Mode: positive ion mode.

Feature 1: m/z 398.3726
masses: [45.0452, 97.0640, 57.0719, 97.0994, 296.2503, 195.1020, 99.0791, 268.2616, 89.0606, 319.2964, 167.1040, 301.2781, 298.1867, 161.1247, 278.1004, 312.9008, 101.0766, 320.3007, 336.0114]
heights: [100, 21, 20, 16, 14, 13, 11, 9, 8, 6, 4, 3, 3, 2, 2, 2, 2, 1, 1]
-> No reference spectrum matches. Tentative formulas, best first: C23H48N3O2+ (score 0.23, explains 51%). Low-mass fragments fit 89.0606 C4H9O2+.

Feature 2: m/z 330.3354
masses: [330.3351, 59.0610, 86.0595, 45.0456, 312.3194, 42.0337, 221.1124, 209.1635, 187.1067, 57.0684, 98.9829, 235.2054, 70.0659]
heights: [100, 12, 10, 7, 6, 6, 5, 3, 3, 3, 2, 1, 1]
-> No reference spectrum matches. No confident formula. Low-mass fragments fit 86.0595 C4H8NO+, 70.0659 C4H8N+, 59.0610 C2H7N2+, 42.0337 C2H4N+.

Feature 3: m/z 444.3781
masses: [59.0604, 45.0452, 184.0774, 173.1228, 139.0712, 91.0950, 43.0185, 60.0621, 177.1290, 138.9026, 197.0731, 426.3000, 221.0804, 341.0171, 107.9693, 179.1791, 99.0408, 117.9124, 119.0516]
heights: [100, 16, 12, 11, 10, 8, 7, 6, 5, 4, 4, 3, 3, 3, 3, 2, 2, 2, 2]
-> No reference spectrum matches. Tentative formulas, best first: C24H50N3O4+ (score 0.23, explains 45%). Low-mass fragments fit 59.0604 C2H7N2+, 43.0185 C2H3O+.

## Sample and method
Organism or sample type: Homo sapiens
MS platform: 6545 Q-TOF LC/MS
Study: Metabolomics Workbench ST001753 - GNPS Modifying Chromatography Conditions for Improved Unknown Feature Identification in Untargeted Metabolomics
